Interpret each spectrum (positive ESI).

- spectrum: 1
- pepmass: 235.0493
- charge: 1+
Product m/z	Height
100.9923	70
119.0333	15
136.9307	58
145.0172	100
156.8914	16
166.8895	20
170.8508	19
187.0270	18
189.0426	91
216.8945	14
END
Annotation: Reads as calcium adduct ion (CaC7H15O6+). Retention 3.6 min.

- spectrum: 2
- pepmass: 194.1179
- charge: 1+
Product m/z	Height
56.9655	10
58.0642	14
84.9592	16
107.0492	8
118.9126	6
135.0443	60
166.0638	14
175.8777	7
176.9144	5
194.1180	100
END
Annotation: Likely formula C11H15NO2 ([M+H]+, ion C11H16NO2+). This scan alone may not settle the call. Retention 3.7 min.
Peak assignments: 58.0642 C3H8N+; 107.0492 C7H7O+ loss of C4H9NO; 135.0443 C8H7O2+ loss of C3H9N; 194.1180 precursor
Candidates for C11H15NO2 [M+H]+, with the chance of each: Butyl 4-aminobenzoate, CCCCOC(=O)c1ccc(N)cc1 (0.08); CNC(C)Cc1cccc(C(=O)O)c1 (in silico) (0.03); not listed (0.89)

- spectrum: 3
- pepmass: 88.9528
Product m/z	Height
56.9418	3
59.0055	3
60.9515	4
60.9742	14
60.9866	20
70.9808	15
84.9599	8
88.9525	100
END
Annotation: Reads as inorganic or metal-containing ion. Retention 3.7 min.

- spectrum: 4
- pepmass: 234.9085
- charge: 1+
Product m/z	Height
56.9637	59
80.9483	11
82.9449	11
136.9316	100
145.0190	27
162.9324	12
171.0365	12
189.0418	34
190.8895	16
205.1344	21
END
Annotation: Reads as inorganic or metal-containing ion. Retention 3.7 min.

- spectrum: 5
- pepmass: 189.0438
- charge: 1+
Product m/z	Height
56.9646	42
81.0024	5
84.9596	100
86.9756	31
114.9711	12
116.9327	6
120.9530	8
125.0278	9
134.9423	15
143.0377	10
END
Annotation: Reads as calcium adduct ion (CaC6H13O4+). Retention 3.7 min.

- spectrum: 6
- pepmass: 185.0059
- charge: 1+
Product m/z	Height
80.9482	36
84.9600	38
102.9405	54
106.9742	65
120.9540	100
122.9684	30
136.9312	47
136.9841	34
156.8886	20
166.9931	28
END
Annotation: Reads as inorganic or metal-containing ion. Retention 3.8 min.

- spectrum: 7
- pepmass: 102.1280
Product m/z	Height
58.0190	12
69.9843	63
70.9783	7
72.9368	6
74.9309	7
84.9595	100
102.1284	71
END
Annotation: Best ion formula, uncertain: C6H16N+. This spectrum alone may not be enough to confirm it. Much of the strong signal is not assigned to this ion. Retention 3.8 min.

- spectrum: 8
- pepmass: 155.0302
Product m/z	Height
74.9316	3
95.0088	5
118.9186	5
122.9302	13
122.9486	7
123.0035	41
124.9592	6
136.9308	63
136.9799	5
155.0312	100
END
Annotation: Reads as inorganic or metal-containing ion. This scan alone may not settle the call. Retention 3.8 min.

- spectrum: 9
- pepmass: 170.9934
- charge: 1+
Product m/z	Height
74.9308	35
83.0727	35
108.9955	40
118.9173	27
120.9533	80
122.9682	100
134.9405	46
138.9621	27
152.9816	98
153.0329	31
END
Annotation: Reads as inorganic or metal-containing ion. Retention 3.9 min.

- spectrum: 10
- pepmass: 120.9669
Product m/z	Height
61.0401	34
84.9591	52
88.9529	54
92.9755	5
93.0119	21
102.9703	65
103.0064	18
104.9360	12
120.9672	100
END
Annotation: Reads as inorganic or metal-containing ion. Retention 3.9 min.

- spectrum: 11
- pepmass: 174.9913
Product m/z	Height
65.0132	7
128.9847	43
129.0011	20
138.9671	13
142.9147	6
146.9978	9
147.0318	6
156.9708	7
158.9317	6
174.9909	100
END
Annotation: Reads as inorganic or metal-containing ion. This scan alone may not settle the call. Retention 3.9 min.

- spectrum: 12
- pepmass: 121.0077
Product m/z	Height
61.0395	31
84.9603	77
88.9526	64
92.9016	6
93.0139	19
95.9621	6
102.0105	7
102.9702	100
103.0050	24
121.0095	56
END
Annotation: Reads as inorganic or metal-containing ion. Retention 3.9 min.

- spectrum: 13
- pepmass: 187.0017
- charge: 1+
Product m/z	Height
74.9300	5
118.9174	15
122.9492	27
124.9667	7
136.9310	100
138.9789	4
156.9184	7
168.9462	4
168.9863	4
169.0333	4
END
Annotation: Reads as inorganic or metal-containing ion. Retention 3.9 min.

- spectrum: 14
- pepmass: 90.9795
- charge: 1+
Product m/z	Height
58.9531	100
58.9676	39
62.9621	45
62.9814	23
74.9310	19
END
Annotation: Reads as inorganic or metal-containing ion. Retention 4.0 min.

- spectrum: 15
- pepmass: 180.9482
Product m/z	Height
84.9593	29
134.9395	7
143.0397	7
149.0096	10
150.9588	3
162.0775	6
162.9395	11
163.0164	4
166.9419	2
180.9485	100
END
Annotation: Reads as inorganic or metal-containing ion. Retention 4.0 min.

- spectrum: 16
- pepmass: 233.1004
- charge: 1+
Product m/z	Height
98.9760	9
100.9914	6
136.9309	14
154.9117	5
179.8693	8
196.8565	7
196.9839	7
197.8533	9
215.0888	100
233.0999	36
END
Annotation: Mass differences fit H2O to 215.0888. Ranked ion formulas (unconfirmed): C14H17OS+, score 0.11. Retention 4.0 min.

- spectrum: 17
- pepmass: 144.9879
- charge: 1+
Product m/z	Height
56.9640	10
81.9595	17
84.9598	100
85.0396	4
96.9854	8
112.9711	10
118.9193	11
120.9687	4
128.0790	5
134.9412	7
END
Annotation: Reads as inorganic or metal-containing ion. Retention 4.0 min.

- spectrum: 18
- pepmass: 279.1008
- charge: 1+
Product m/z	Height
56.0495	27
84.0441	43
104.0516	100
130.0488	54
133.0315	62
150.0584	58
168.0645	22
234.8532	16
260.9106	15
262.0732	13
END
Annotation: Likely gamma-Glutamylmethionine, CSCCC(NC(=O)CCC(N)C(=O)O)C(=O)O (C10H18N2O5S, [M+H]+). Retention 4.1 min.

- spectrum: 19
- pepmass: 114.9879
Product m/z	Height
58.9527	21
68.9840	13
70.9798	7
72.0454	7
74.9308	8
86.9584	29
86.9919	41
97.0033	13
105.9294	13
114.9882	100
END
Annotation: Reads as inorganic or metal-containing ion. Retention 4.1 min.

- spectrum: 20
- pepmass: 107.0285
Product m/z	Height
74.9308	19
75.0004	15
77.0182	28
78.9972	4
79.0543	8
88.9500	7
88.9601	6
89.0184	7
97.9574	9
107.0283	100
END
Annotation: Mass differences fit H2O to 89.0184, C2H4 to 78.9972, CH2O to 77.0182. Retention 4.2 min.

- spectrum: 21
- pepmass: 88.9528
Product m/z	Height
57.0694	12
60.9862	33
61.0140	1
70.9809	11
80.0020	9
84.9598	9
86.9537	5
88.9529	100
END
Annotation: Reads as inorganic or metal-containing ion. Retention 4.2 min.

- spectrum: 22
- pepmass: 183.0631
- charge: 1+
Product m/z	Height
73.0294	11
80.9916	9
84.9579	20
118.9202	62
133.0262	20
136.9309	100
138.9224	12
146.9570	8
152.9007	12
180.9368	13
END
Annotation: Reads as inorganic or metal-containing ion. Retention 4.2 min.

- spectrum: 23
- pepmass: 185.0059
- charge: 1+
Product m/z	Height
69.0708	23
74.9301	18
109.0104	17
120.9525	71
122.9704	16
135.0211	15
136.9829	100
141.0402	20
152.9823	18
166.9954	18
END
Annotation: Reads as inorganic or metal-containing ion. This scan alone may not settle the call. Retention 4.3 min.

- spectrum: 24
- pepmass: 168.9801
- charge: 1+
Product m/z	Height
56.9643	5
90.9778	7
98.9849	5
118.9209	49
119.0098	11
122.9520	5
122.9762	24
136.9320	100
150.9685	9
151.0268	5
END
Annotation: Best ion formula, uncertain: C3H5O6S+. Much of the strong signal is not assigned to this ion. Retention 4.3 min.

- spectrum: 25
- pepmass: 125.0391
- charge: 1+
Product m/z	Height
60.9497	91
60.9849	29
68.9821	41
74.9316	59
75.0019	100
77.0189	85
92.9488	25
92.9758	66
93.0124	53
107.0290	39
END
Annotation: Reads as aluminium adduct ion (AlC2H10O4+). Retention 4.3 min.

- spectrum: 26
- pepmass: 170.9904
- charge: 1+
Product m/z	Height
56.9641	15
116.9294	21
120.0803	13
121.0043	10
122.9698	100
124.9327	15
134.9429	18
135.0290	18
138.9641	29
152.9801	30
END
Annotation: Mass differences fit H2O to 152.9801, CH4O to 138.9641. Retention 4.3 min.

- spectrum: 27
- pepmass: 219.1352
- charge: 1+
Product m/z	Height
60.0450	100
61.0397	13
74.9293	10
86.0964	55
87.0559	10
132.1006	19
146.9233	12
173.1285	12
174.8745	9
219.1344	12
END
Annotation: [M+H]+ of C9H18N2O4; a weak lead is Serylleucine, CC(C)CC(NC(=O)C(N)CO)C(=O)O or something close to it. Retention 4.3 min.
Peak assignments: 60.0450 C2H6NO+; 86.0964 C5H12N+; 87.0559 C3H7N2O+; 173.1285 C8H17N2O2+ loss of CH2O2; 219.1344 precursor
Candidates for C9H18N2O4 [M+H]+, with the chance of each: Serylleucine, CC(C)CC(NC(=O)C(N)CO)C(=O)O (0.51); not listed (0.49)

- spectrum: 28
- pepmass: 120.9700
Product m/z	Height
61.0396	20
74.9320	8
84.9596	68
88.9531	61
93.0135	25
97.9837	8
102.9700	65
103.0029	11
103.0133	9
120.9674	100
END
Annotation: Reads as inorganic or metal-containing ion. Retention 4.4 min.

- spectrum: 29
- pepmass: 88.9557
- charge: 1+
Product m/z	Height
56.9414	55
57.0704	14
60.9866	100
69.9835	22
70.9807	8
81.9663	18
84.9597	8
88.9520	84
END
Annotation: Reads as inorganic or metal-containing ion. Retention 4.4 min.

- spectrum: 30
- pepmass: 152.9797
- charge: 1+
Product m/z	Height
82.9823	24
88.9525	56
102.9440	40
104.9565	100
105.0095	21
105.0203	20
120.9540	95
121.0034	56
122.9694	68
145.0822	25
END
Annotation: Reads as inorganic or metal-containing ion. Retention 4.5 min.

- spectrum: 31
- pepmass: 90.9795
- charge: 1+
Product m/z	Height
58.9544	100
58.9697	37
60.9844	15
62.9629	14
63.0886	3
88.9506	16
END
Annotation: Reads as inorganic or metal-containing ion. Retention 4.5 min.

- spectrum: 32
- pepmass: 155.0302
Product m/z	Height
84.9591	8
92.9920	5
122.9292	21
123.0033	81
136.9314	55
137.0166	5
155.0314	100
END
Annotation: Reads as inorganic or metal-containing ion. This scan alone may not settle the call. Retention 4.5 min.

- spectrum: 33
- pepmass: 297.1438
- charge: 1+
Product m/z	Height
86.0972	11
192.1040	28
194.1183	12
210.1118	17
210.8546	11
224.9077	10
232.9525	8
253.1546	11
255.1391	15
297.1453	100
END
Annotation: Best ion formula, uncertain: C14H21N2O5+. This scan alone may not settle the call. Retention 4.5 min.

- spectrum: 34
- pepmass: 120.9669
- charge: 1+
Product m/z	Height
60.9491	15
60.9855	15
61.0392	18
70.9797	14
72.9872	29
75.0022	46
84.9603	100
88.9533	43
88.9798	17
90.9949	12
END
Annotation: Reads as inorganic or metal-containing ion. Retention 4.5 min.

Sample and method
Organism or sample type: Mus musculus
Acquired on: 6545 Q-TOF LC/MS
Preparation in this study: BALF extracted with chloroform-methanol-water (1:3:1); Agilent 6545 Q-TOF, Poroshell 120 SB-C18 reversed-phase column, positive ESI mode, MS1 threshold 1E4, MS2 1E3.
Extract: chloroform-methanol-water (1:3:1)
Latitude and longitude as deposited: 40.00 N, 83.02 W
Health: ARDS
Material: bronchoalveolar lavage fluid
Treatment: ARDS, engineered EVs (IL4)
Project: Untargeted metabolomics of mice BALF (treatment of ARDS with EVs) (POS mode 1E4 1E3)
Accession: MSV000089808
